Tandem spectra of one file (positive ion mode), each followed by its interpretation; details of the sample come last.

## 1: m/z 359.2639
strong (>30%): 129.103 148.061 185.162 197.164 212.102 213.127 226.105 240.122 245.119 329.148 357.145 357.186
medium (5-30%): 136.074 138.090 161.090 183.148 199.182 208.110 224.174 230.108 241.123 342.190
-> Small ions: 129.103 C6H13N2O+. tR 48 s.

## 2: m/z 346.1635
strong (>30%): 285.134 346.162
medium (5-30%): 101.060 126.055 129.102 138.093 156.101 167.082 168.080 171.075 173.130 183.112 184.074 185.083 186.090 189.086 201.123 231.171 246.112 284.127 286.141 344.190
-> C19H24NO5+; most likely C19H23NO5 as [M+H]+. No structure assigned. tR 54 s.
Assigned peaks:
  101.060 = C5H9O2+
  126.055 = C6H8NO2+
  156.101 = C8H14NO2+
  168.080 = C12H10N+
  184.074 = C9H12O4+•
  185.083 = C12H11NO+•
  246.112 = C14H16NO3+
  284.127 = C17H18NO3+ loss of C2H6O2
  285.134 = C17H19NO3+•
  346.162 = C19H24NO5+ (precursor)

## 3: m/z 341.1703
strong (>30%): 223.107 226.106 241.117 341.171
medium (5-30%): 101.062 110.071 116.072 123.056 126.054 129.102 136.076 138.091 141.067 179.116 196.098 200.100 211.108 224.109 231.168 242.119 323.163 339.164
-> C16H25N2O6+; most likely C16H24N2O6 as [M+H]+. No structure assigned. This scan alone may not settle the call. tR 55 s.
Assigned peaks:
  116.072 = C5H10NO2+
  123.056 = C6H7N2O+
  129.102 = C6H13N2O+
  136.076 = C8H10NO+
  138.091 = C8H12NO+
  196.098 = C10H14NO3+
  211.108 = C10H15N2O3+
  223.107 = C11H15N2O3+
  226.106 = C11H16NO4+
  241.117 = C11H17N2O4+

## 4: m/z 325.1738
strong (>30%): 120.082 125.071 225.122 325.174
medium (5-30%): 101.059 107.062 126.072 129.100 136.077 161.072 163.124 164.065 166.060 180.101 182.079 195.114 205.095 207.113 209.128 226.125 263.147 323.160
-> Mass differences fit C6H10O5 to 163.124. tR 57 s.

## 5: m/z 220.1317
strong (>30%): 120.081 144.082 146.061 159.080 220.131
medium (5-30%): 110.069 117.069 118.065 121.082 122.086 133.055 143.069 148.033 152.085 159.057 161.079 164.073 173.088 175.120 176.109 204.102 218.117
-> Ranked ion formulas (unconfirmed): C13H18NO2+ 0.30. Small ions: 120.081 C8H10N+, 118.065 C8H8N+. tR 59 s.

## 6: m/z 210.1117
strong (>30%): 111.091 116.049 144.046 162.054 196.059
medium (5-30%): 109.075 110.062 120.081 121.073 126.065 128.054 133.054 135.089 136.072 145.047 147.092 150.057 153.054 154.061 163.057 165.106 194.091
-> Ion formula C11H16NO3+; adduct and structure open. This scan alone may not settle the call. Much of the strong signal is not assigned to this ion. tR 60 s.

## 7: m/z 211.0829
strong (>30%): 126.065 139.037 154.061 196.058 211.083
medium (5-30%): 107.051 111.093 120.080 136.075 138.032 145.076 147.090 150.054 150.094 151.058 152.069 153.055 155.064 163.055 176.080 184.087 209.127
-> C8H11N4O3+; most likely C8H10N4O3 as [M+H]+. No structure assigned. tR 62 s.

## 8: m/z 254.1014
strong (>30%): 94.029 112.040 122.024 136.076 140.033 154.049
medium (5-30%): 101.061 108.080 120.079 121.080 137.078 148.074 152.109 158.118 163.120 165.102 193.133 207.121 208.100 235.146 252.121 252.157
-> C12H16NO5+; most likely C12H15NO5 as [M+H]+. No structure assigned. tR 62 s.
Assigned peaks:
  94.029 = C5H4NO+
  101.061 = C5H9O2+
  112.040 = C5H6NO2+
  122.024 = C6H4NO2+
  136.076 = C8H10NO+
  140.033 = C6H6NO3+
  154.049 = C7H8NO3+

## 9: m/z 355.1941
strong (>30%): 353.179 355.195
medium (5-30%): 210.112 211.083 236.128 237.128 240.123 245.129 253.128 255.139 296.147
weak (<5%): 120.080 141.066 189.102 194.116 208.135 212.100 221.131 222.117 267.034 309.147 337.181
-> Small ions: 141.066 C6H9N2O2+. tR 62 s.

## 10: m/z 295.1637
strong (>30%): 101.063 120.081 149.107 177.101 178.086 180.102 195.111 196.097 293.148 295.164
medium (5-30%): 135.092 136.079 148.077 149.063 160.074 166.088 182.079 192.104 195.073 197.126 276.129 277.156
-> C15H23N2O4+; most likely C15H22N2O4 as [M+H]+. No structure assigned. tR 63 s.

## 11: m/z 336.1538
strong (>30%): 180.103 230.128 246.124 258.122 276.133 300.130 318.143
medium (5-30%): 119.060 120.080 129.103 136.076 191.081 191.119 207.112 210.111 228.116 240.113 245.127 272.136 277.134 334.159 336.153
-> C16H22N3O5+; most likely C16H21N3O5 as [M+H]+. No structure assigned. tR 65 s.
Assigned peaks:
  119.060 = C7H7N2+
  120.080 = C8H10N+
  129.103 = C6H13N2O+
  136.076 = C8H10NO+
  180.103 = C10H14NO2+
  191.081 = C10H11N2O2+
  191.119 = C11H15N2O+
  207.112 = C11H15N2O2+
  210.111 = C11H16NO3+
  228.116 = C15H16O2+•
  230.128 = C13H16N3O+
  240.113 = C14H14N3O+ loss of C2H8O4
  246.124 = C13H16N3O2+ loss of C3H6O3
  258.122 = C11H18N2O5+•
  272.136 = C12H20N2O5+•
  276.133 = C14H18N3O3+ loss of C2H4O2
  318.143 = C16H20N3O4+ loss of H2O
  336.153 = C16H22N3O5+ (precursor)

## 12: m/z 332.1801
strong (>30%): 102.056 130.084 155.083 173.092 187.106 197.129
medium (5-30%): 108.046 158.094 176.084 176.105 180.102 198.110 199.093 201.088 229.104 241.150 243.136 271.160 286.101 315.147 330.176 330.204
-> Best ion formula, uncertain: C14H26N3O6+. tR 65 s.

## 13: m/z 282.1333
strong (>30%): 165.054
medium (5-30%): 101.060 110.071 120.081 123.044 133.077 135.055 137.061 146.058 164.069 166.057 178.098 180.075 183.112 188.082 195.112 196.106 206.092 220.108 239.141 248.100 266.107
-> C14H20NO5+; most likely C14H19NO5 as [M+H]+. No structure assigned. tR 66 s.
Assigned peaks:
  101.060 = C5H9O2+
  120.081 = C8H10N+
  123.044 = C7H7O2+
  165.054 = C9H9O3+
  178.098 = C11H14O2+•

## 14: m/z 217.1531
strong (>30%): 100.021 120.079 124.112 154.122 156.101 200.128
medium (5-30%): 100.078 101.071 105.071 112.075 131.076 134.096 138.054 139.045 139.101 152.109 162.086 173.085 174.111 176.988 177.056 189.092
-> Best ion formula, uncertain: C10H21N2O3+. This scan alone may not settle the call. tR 67 s.

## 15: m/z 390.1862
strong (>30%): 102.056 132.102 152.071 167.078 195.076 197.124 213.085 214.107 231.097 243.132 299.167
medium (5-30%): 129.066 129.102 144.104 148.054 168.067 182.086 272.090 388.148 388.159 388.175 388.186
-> Small ions: 168.067 C8H10NO3+, 102.056 C4H8NO2+. tR 69 s.

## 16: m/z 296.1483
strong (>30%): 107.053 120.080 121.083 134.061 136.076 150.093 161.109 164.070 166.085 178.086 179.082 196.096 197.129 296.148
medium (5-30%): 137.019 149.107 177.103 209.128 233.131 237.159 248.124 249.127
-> C15H22NO5+; most likely C15H21NO5 as [M+H]+. No structure assigned. tR 70 s.

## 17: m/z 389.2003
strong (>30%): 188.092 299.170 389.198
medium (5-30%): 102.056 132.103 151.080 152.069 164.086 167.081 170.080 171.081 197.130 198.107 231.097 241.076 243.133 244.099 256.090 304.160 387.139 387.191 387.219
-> Small ions: 102.056 C4H8NO2+. tR 70 s.

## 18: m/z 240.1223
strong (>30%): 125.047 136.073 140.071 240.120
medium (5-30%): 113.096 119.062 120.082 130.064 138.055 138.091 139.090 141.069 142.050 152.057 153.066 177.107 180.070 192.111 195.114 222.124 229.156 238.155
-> C12H18NO4+; most likely C12H17NO4 as [M+H]+. No structure assigned. tR 71 s.

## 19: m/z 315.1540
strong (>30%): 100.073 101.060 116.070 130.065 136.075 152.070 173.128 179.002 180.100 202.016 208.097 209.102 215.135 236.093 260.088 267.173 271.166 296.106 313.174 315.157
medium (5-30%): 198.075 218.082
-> Best ion formula, uncertain: C14H23N2O6+. tR 73 s.
Assigned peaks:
  101.060 = C5H9O2+
  116.070 = C5H10NO2+
  130.065 = C9H8N+
  136.075 = C8H10NO+
  152.070 = C8H10NO2+
  173.128 = C8H17N2O2+
  198.075 = C9H12NO4+
  208.097 = C11H14NO3+
  218.082 = C12H12NO3+ loss of C2H11NO3
  236.093 = C12H14NO4+ loss of C2H9NO2
  271.166 = C13H23N2O4+ loss of CO2
  315.157 = C14H23N2O6+ (precursor)

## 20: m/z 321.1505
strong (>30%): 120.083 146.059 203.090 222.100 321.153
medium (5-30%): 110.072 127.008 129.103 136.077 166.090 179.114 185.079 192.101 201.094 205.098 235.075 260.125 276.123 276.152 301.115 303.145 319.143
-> Small ions: 129.103 C6H13N2O+. tR 74 s.

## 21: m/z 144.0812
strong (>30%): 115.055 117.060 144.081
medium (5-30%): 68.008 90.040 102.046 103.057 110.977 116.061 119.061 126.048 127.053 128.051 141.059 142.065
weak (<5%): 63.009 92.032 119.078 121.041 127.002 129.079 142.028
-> Best ion formula, uncertain: C10H10N+. This scan alone may not settle the call. tR 76 s.

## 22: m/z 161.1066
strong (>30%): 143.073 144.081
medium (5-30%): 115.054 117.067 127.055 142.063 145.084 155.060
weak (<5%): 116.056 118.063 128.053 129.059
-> Likely Tryptamine, NCCc1c[nH]c2ccccc12 (C10H12N2, [M+H]+). Likely class: Indoles and derivatives. tR 78 s.
Possible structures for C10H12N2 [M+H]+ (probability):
  0.83 Tryptamine, NCCc1c[nH]c2ccccc12
  0.17 other
Assigned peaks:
  115.054 = C9H7+ loss of CH6N2
  143.073 = C10H9N+•
  144.081 = C10H10N+ loss of NH3

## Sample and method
Sample origin: Homo sapiens
Instrument: maXis
Preparation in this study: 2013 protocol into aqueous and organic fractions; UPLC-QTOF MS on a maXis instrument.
Sample metadata: material: gastrointestinal mucosal biopsy or stool; method: aqueous extract, maXis
Dataset: Human dataset
Keywords: Human, Gastrointestinal tract
